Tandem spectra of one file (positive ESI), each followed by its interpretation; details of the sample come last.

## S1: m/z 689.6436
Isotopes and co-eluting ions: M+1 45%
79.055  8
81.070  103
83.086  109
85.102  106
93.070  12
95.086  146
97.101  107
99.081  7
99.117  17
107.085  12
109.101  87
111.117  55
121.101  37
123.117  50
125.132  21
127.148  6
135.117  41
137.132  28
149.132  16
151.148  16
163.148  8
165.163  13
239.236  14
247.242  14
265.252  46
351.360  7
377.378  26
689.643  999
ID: Likely formula C45H86O5 ([M+H-H2O]+, ion C45H85O4+). RT = 1130 s CE 25.
Fragment ions: m/z 689.643 C45H85O4+ (precursor); m/z 377.378 C26H49O+; m/z 265.252 C18H33O+; m/z 247.242 C18H31+; m/z 165.163 C12H21+; m/z 163.148 C12H19+; m/z 151.148 C11H19+; m/z 149.132 C11H17+; m/z 137.132 C10H17+; m/z 135.117 C10H15+; m/z 127.148 C9H19+; m/z 125.132 C9H17+; m/z 123.117 C9H15+; m/z 121.101 C9H13+; m/z 111.117 C8H15+; m/z 109.101 C8H13+; m/z 107.085 C8H11+; m/z 99.117 C7H15+; m/z 99.081 C6H11O+; m/z 97.101 C7H13+; m/z 95.086 C7H11+; m/z 93.070 C7H9+; m/z 85.102 C6H13+; m/z 83.086 C6H11+; m/z 81.070 C6H9+; m/z 79.055 C6H7+

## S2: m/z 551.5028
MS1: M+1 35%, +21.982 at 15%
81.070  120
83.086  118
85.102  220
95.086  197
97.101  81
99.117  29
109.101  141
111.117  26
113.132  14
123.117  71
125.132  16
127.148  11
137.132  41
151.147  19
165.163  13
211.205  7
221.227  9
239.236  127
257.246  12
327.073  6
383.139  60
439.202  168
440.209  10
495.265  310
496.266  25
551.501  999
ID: Composition C35H67O4+; not identified further. Likely class: Glycerolipids. RT = 1136 s CE 25.
Fragment ions: m/z 551.501 C35H67O4+ (precursor); m/z 239.236 C16H31O+; m/z 165.163 C12H21+; m/z 137.132 C10H17+; m/z 125.132 C9H17+; m/z 123.117 C9H15+; m/z 113.132 C8H17+; m/z 111.117 C8H15+; m/z 109.101 C8H13+; m/z 99.117 C7H15+; m/z 97.101 C7H13+; m/z 95.086 C7H11+; m/z 85.102 C6H13+; m/z 83.086 C6H11+; m/z 81.070 C6H9+

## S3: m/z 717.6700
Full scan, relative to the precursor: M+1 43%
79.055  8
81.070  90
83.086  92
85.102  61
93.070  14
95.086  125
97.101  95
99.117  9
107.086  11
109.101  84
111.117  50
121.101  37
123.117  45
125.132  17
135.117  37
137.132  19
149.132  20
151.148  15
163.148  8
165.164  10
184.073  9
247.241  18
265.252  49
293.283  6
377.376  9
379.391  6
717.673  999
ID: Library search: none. No confident formula. By mass alone: 165.164 C12H21+, 151.148 C11H19+, 149.132 C11H17+, 137.132 C10H17+, 135.117 C10H15+, 125.132 C9H17+, 123.117 C9H15+, 121.101 C9H13+, 111.117 C8H15+, 109.101 C8H13+, 107.086 C8H11+, 99.117 C7H15+, 97.101 C7H13+, 95.086 C7H11+, 93.070 C7H9+, 85.102 C6H13+, 83.086 C6H11+, 81.070 C6H9+, 79.055 C6H7+. RT = 1129 s CE 25.

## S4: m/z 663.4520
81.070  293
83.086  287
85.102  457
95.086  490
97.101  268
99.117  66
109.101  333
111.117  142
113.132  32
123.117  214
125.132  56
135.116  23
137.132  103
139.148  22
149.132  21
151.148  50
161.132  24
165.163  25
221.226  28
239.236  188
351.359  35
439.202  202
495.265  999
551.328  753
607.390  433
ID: Tentative composition C42H64O4P+. The call may need more than this one scan. The spectrum may be mixed. RT = 1125 s CE 25.
Fragment ions: m/z 607.390 C38H56O4P+ (loss of C4H8); m/z 551.328 C34H48O4P+ (loss of C8H16); m/z 495.265 C30H40O4P+ (loss of C12H24); m/z 439.202 C26H32O4P+; m/z 239.236 C16H31O+; m/z 151.148 C11H19+; m/z 137.132 C10H17+; m/z 125.132 C9H17+; m/z 123.117 C9H15+; m/z 111.117 C8H15+; m/z 109.101 C8H13+; m/z 99.117 C7H15+; m/z 97.101 C7H13+; m/z 95.086 C7H11+; m/z 85.102 C6H13+; m/z 83.086 C6H11+; m/z 81.070 C6H9+
Candidates for C42H63O4P [M+H]+, with the chance of each: 30% Tris(2,4-di-tert-butylphenyl)phosphate, CC(C)(C)c1ccc(OP(=O)(Oc2ccc(C(C)(C)C)cc2C(C)(C)C)Oc2ccc(C(C)(C)C)cc2C(C)(C)C)c(C(C)(C)C)c1; 3% tris(3,5-ditert-butylphenyl) phosphate, CC(C)(C)c1cc(OP(=O)(Oc2cc(C(C)(C)C)cc(C(C)(C)C)c2)Oc2cc(C(C)(C)C)cc(C(C)(C)C)c2)cc(C(C)(C)C)c1; 67% none of these

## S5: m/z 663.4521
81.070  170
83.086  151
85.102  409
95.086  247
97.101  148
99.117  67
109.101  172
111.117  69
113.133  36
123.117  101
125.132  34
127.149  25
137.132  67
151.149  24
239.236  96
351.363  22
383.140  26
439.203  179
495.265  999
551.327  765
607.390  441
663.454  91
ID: [M+H]+ of C42H63O4P; a weak lead is Tris(2,4-di-tert-butylphenyl)phosphate, CC(C)(C)c1ccc(OP(=O)(Oc2ccc(C(C)(C)C)cc2C(C)(C)C)Oc2ccc(C(C)(C)C)cc2C(C)(C)C)c(C(C)(C)C)c1 or something close to it. The spectrum may be mixed. RT = 1132 s CE 25.
Fragment ions: m/z 663.454 C42H64O4P+ (precursor); m/z 607.390 C38H56O4P+ (loss of C4H8); m/z 551.327 C34H48O4P+ (loss of C8H16); m/z 495.265 C30H40O4P+ (loss of C12H24); m/z 439.203 C26H32O4P+; m/z 239.236 C16H31O+; m/z 137.132 C10H17+; m/z 123.117 C9H15+; m/z 111.117 C8H15+; m/z 109.101 C8H13+; m/z 99.117 C7H15+; m/z 97.101 C7H13+; m/z 95.086 C7H11+; m/z 85.102 C6H13+; m/z 83.086 C6H11+; m/z 81.070 C6H9+
Candidates for C42H63O4P [M+H]+, with the chance of each: 47% Tris(2,4-di-tert-butylphenyl)phosphate, CC(C)(C)c1ccc(OP(=O)(Oc2ccc(C(C)(C)C)cc2C(C)(C)C)Oc2ccc(C(C)(C)C)cc2C(C)(C)C)c(C(C)(C)C)c1; 4% tris(3,5-ditert-butylphenyl) phosphate, CC(C)(C)c1cc(OP(=O)(Oc2cc(C(C)(C)C)cc(C(C)(C)C)c2)Oc2cc(C(C)(C)C)cc(C(C)(C)C)c2)cc(C(C)(C)C)c1; 49% none of these

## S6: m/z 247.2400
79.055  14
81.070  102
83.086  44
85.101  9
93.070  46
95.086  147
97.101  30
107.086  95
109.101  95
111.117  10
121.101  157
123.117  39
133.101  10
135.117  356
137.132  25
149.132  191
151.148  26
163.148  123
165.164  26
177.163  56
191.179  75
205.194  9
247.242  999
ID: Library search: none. No confident formula. Precursor loses C4H8 to 191.179. By mass alone: 163.148 C12H19+, 151.148 C11H19+, 149.132 C11H17+, 137.132 C10H17+, 135.117 C10H15+, 121.101 C9H13+, 97.101 C7H13+, 83.086 C6H11+. RT = 1134 s CE 25.

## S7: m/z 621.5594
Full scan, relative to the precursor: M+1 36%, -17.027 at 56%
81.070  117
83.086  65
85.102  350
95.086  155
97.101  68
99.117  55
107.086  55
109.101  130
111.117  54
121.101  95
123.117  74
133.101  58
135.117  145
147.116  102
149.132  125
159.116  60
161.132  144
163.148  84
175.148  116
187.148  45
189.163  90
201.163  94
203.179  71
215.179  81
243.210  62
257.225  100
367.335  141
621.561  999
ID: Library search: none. Ranked ion formulas (unconfirmed): C43H73O2+ 0.89. Assuming C43H73O2+: peaks explained: 243.210 C18H27+, 215.179 C16H23+, 203.179 C15H23+, 201.163 C15H21+, 189.163 C14H21+, 187.148 C14H19+, 175.148 C13H19+, 163.148 C12H19+, 161.132 C12H17+, 159.116 C12H15+, 149.132 C11H17+, 147.116 C11H15+, 135.117 C10H15+, 133.101 C10H13+, 123.117 C9H15+, 121.101 C9H13+, 111.117 C8H15+, 109.101 C8H13+, 107.086 C8H11+, 99.117 C7H15+, 97.101 C7H13+, 95.086 C7H11+, 85.102 C6H13+, 83.086 C6H11+, 81.070 C6H9+. RT = 1130 s CE 25.

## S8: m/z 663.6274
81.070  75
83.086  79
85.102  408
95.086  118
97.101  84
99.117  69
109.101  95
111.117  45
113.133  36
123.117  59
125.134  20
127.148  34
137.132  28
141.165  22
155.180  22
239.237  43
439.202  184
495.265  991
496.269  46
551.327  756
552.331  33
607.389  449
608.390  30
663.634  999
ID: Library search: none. No confident formula. By mass alone: 123.117 C9H15+, 109.101 C8H13+, 99.117 C7H15+, 97.101 C7H13+, 95.086 C7H11+, 85.102 C6H13+, 83.086 C6H11+, 81.070 C6H9+. The spectrum may be mixed. RT = 1135 s CE 25.

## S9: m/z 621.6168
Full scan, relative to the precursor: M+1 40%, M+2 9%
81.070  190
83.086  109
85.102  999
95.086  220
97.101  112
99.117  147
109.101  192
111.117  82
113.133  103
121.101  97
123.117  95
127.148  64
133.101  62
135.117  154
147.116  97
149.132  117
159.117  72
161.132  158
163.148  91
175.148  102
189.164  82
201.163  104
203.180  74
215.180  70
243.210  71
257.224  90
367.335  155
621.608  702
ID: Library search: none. Ranked ion formulas (unconfirmed): C41H81O3+ 0.85. If right, neutral C41H80O3, [M+H]+. Assuming C41H81O3+: peaks explained: 243.210 C18H27+, 215.180 C16H23+, 203.180 C15H23+, 201.163 C15H21+, 189.164 C14H21+, 175.148 C13H19+, 163.148 C12H19+, 161.132 C12H17+, 159.117 C12H15+, 149.132 C11H17+, 147.116 C11H15+, 135.117 C10H15+, 133.101 C10H13+, 127.148 C9H19+, 123.117 C9H15+, 121.101 C9H13+, 113.133 C8H17+, 111.117 C8H15+, 109.101 C8H13+, 99.117 C7H15+, 97.101 C7H13+, 95.086 C7H11+, 85.102 C6H13+, 83.086 C6H11+, 81.070 C6H9+. RT = 1128 s CE 25.

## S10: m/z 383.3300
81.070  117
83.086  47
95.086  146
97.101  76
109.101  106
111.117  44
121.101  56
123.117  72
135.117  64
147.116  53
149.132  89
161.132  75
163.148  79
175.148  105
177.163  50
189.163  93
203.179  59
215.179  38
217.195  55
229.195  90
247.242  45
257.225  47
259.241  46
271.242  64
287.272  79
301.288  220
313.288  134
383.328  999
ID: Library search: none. No confident formula. By mass alone: 161.132 C12H17+, 149.132 C11H17+, 147.116 C11H15+, 135.117 C10H15+, 123.117 C9H15+, 121.101 C9H13+, 111.117 C8H15+, 109.101 C8H13+, 97.101 C7H13+, 95.086 C7H11+, 83.086 C6H11+, 81.070 C6H9+. The spectrum may be mixed. RT = 1128 s CE 25.

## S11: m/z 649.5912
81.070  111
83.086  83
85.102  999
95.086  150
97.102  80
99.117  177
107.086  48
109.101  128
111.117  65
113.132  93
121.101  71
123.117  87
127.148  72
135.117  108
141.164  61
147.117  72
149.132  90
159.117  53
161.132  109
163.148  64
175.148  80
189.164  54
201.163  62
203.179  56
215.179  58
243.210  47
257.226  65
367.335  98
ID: Tentative composition C45H77O2+. The spectrum may be mixed. RT = 1129 s CE 25.
Fragment ions: m/z 257.226 C19H29+; m/z 243.210 C18H27+; m/z 215.179 C16H23+; m/z 203.179 C15H23+; m/z 201.163 C15H21+; m/z 189.164 C14H21+; m/z 175.148 C13H19+; m/z 163.148 C12H19+; m/z 161.132 C12H17+; m/z 159.117 C12H15+; m/z 149.132 C11H17+; m/z 147.117 C11H15+; m/z 141.164 C10H21+; m/z 135.117 C10H15+; m/z 127.148 C9H19+; m/z 123.117 C9H15+; m/z 121.101 C9H13+; m/z 113.132 C8H17+; m/z 111.117 C8H15+; m/z 109.101 C8H13+; m/z 107.086 C8H11+; m/z 99.117 C7H15+; m/z 97.102 C7H13+; m/z 95.086 C7H11+; m/z 85.102 C6H13+; m/z 83.086 C6H11+; m/z 81.070 C6H9+

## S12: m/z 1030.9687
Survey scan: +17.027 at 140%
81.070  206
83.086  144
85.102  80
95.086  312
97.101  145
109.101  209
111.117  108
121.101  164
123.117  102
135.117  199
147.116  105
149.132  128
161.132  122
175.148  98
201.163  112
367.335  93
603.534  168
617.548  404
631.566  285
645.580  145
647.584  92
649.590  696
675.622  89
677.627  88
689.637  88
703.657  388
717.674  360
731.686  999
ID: Composition C66H128NO6+; not identified further. Likely class: Glycerolipids. RT = 1130 s CE 25.
Fragment ions: m/z 717.674 C47H89O4+; m/z 645.580 C42H77O4+; m/z 631.566 C41H75O4+; m/z 603.534 C39H71O4+; m/z 367.335 C27H43+; m/z 201.163 C15H21+; m/z 175.148 C13H19+; m/z 161.132 C12H17+; m/z 149.132 C11H17+; m/z 147.116 C11H15+; m/z 135.117 C10H15+; m/z 123.117 C9H15+; m/z 121.101 C9H13+; m/z 111.117 C8H15+; m/z 109.101 C8H13+; m/z 97.101 C7H13+; m/z 95.086 C7H11+; m/z 85.102 C6H13+; m/z 83.086 C6H11+; m/z 81.070 C6H9+

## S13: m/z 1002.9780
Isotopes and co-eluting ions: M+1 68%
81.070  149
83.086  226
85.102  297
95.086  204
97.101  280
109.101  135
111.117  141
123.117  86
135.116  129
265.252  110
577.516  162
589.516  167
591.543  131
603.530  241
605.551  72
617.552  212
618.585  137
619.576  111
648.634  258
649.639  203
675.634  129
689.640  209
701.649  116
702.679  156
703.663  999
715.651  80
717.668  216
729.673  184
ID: Tentative composition C65H128NO5+. This scan alone may not settle the call. RT = 1127 s CE 25.

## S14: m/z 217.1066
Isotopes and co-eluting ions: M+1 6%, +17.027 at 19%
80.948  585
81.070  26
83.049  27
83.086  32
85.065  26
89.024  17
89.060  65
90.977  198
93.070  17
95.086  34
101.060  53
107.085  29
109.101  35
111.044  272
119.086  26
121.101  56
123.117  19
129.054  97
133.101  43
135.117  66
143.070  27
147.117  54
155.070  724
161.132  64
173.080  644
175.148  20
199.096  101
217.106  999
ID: Likely formula C10H16O5 ([M+H]+, ion C10H17O5+). RT = 1128 s CE 25.
Fragment ions: m/z 217.106 C10H17O5+ (precursor); m/z 199.096 C10H15O4+ (loss of H2O); m/z 173.080 C8H13O4+ (loss of C2H4O); m/z 155.070 C8H11O3+ (loss of C2H6O2); m/z 129.054 C6H9O3+ (loss of C4H8O2); m/z 121.101 C9H13+ (loss of CH4O5); m/z 111.044 C6H7O2+ (loss of C4H10O3); m/z 109.101 C8H13+ (loss of C2H4O5); m/z 101.060 C5H9O2+ (loss of C5H8O3); m/z 95.086 C7H11+ (loss of C3H6O5); m/z 89.060 C4H9O2+ (loss of C6H8O3); m/z 83.086 C6H11+ (loss of C4H6O5)
Candidates, with the chance of each: 29% Lactone G (AA-DEG), O=C1CCCCC(=O)OCCOCCO1 as [M+H]+; 5% bis(2-hydroxyethyl) hexanedioate, O=C(CCCCC(=O)OCCO)OCCO as [M+H-H2O]+; 66% none of these

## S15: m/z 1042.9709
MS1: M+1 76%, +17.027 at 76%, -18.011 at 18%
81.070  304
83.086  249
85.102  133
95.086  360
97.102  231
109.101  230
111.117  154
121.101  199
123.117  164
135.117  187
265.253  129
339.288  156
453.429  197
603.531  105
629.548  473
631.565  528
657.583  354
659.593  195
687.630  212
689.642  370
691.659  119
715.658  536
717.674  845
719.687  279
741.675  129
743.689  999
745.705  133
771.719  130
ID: Tentative composition C67H128NO6+. RT = 1127 s CE 25.
Fragment ions: m/z 745.705 C49H93O4+; m/z 741.675 C49H89O4+; m/z 717.674 C47H89O4+; m/z 715.658 C47H87O4+; m/z 691.659 C45H87O4+; m/z 687.630 C45H83O4+; m/z 657.583 C43H77O4+; m/z 631.565 C41H75O4+; m/z 629.548 C41H73O4+; m/z 453.429 C29H57O3+; m/z 265.253 C18H33O+; m/z 135.117 C10H15+; m/z 123.117 C9H15+; m/z 121.101 C9H13+; m/z 111.117 C8H15+; m/z 109.101 C8H13+; m/z 97.102 C7H13+; m/z 95.086 C7H11+; m/z 85.102 C6H13+; m/z 83.086 C6H11+; m/z 81.070 C6H9+

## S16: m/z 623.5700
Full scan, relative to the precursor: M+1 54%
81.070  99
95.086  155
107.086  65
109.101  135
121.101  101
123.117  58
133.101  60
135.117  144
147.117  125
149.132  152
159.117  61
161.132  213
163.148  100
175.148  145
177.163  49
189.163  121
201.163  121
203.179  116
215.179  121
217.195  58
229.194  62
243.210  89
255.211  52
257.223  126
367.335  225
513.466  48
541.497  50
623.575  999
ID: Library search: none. Ranked ion formulas (unconfirmed): C38H75N2O4+ 0.75. Assuming C38H75N2O4+: main product ions: 541.497 C37H65O2+, 513.466 C35H61O2+, 257.223 C14H29N2O2+, 255.211 C19H27+, 243.210 C18H27+, 229.194 C17H25+, 217.195 C16H25+, 215.179 C16H23+, 203.179 C15H23+, 201.163 C15H21+, 189.163 C14H21+, 175.148 C13H19+, 163.148 C12H19+, 161.132 C12H17+, 159.117 C12H15+, 149.132 C11H17+, 147.117 C11H15+, 135.117 C10H15+, 133.101 C10H13+, 123.117 C9H15+, 121.101 C9H13+, 109.101 C8H13+, 107.086 C8H11+, 95.086 C7H11+, 81.070 C6H9+. RT = 1133 s CE 25.

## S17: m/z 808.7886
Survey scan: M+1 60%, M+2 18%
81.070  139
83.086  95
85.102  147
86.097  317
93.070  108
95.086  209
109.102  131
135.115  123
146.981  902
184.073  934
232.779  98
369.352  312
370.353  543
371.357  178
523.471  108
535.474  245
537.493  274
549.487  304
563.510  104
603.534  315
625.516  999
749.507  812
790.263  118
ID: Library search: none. No confident formula. By mass alone: 109.102 C8H13+, 95.086 C7H11+, 93.070 C7H9+, 86.097 C5H12N+, 83.086 C6H11+, 81.070 C6H9+. RT = 1132 s CE 25.

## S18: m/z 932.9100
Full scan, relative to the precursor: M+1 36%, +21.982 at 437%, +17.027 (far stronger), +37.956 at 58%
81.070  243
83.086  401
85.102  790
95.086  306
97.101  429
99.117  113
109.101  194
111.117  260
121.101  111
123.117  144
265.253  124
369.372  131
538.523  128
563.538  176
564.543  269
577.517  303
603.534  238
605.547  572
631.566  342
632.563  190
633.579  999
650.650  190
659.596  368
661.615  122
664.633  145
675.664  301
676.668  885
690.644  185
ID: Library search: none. No confident formula. By mass alone: 123.117 C9H15+, 121.101 C9H13+, 111.117 C8H15+, 109.101 C8H13+, 99.117 C7H15+, 97.101 C7H13+, 95.086 C7H11+, 85.102 C6H13+, 83.086 C6H11+, 81.070 C6H9+. RT = 1128 s CE 25.

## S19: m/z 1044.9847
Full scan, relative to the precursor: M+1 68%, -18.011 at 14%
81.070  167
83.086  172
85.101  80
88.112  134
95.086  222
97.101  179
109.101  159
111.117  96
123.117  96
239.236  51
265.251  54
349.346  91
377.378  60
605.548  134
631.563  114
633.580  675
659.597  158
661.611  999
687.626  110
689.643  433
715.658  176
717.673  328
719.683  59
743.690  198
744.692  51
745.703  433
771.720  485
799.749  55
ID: Tentative composition C67H130NO6+. RT = 1126 s CE 25.
Fragment ions: m/z 743.690 C49H91O4+; m/z 715.658 C47H87O4+; m/z 689.643 C45H85O4+; m/z 661.611 C43H81O4+; m/z 659.597 C43H79O4+; m/z 633.580 C41H77O4+; m/z 377.378 C26H49O+; m/z 349.346 C24H45O+; m/z 123.117 C9H15+; m/z 111.117 C8H15+; m/z 109.101 C8H13+; m/z 97.101 C7H13+; m/z 95.086 C7H11+; m/z 85.101 C6H13+; m/z 83.086 C6H11+; m/z 81.070 C6H9+

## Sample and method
Organism or sample type: Homo sapiens
Instrument: ABI Sciex 6600 TripleTOF
Study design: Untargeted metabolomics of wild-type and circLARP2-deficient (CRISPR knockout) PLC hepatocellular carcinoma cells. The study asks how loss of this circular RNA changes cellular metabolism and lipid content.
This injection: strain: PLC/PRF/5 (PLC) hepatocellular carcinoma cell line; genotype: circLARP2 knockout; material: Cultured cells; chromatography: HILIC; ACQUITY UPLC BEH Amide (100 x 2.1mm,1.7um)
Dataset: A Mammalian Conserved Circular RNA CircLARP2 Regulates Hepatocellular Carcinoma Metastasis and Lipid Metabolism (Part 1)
